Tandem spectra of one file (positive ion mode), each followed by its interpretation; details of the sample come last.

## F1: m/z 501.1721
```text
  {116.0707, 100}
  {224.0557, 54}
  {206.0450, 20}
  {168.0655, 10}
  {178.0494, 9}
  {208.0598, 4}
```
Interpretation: Tentative formulas, best first: C21H29N2O12+ 0.77. The first would be C21H28N2O12 as [M+H]+. Assuming C21H29N2O12+: assigned ions: 224.0557 C10H10NO5+, 208.0598 C10H10NO4+, 206.0450 C10H8NO4+, 178.0494 C9H8NO3+, 168.0655 C8H10NO3+, 116.0707 C5H10NO2+. It comes off at 0.5 min.

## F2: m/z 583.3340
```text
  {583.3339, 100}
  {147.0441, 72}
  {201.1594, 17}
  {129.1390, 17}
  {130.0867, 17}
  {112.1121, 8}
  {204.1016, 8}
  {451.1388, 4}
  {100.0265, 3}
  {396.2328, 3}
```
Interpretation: Small ions: 130.0867 C6H12NO2+, 129.1390 C7H17N2+, 112.1121 C7H14N+. Tentative formulas, best first: C28H47N4O9+ 0.13. It comes off at 0.6 min.

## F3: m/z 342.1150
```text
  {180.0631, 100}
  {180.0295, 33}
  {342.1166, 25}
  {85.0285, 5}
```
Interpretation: C13H21NNaO8+; most likely C13H21NO8 as [M+Na]+. No structure assigned. It comes off at 0.6 min.
Peak formulas, by exact mass: m/z 342.1166 precursor; m/z 180.0631 C7H11NNaO3+; m/z 180.0295 C8H6NO4+; m/z 85.0285 C4H5O2+

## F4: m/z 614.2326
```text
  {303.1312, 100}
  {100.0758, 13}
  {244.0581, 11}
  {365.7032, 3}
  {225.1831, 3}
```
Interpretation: Small ions: 100.0758 C5H10NO+. Tentative formulas, best first: C28H37N3NaO11+ 0.19. It comes off at 0.7 min.

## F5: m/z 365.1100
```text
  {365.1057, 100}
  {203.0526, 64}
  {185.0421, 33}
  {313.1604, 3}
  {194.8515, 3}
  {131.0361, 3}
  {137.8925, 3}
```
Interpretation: Tentative formulas, best first: C16H21N4O2S2+ 0.41. It comes off at 1.0 min.

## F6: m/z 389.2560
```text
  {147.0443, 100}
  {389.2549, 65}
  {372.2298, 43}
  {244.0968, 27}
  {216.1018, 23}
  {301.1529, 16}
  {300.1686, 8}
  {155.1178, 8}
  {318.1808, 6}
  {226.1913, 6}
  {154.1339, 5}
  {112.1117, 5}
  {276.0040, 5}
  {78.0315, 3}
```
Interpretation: Best ion formula, uncertain: C21H33N4O3+. It comes off at 1.4 min.
Peak formulas, by exact mass: m/z 389.2549 precursor; m/z 372.2298 C21H30N3O3+ loss of NH3; m/z 318.1808 C17H24N3O3+ loss of C4H9N; m/z 244.0968 C14H14NO3+; m/z 226.1913 C12H24N3O+; m/z 216.1018 C13H14NO2+; m/z 155.1178 C8H15N2O+; m/z 154.1339 C8H16N3+; m/z 147.0443 C9H7O2+; m/z 112.1117 C7H14N+

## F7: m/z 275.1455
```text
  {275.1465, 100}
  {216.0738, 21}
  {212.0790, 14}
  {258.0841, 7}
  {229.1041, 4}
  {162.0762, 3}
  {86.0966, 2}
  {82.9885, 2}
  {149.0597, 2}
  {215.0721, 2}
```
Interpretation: Neutral losses: C2H6O to 229.1041. It comes off at 1.5 min.

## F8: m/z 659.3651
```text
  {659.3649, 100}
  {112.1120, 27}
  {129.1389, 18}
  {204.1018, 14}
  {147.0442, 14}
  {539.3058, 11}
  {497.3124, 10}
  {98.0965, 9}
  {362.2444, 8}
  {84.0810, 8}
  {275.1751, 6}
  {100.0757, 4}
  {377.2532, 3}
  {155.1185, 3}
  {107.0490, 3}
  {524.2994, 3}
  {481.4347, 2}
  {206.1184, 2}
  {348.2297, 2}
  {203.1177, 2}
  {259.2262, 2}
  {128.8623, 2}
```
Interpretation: C34H51N4O9+; most likely C34H50N4O9 as [M+H]+. No structure assigned. It comes off at 1.5 min.
Peak formulas, by exact mass: m/z 659.3649 precursor; m/z 539.3058 C26H43N4O8+; m/z 497.3124 C28H41N4O4+; m/z 377.2532 C19H37O7+; m/z 362.2444 C20H32N3O3+; m/z 275.1751 C16H23N2O2+; m/z 259.2262 C15H31O3+; m/z 206.1184 C12H16NO2+; m/z 204.1018 C12H14NO2+; m/z 203.1177 C12H15N2O+; m/z 155.1185 C8H15N2O+; m/z 147.0442 C9H7O2+; m/z 129.1389 C7H17N2+; m/z 112.1120 C7H14N+; m/z 107.0490 C7H7O+; m/z 100.0757 C5H10NO+; m/z 98.0965 C6H12N+; m/z 84.0810 C5H10N+

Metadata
Species: Zea mays, Bacillus subtilis
MS platform: Q-Exactive
Preparation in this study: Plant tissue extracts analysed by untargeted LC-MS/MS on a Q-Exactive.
Material: sprout
Time: time point T3
Title: Corn Time Laps II
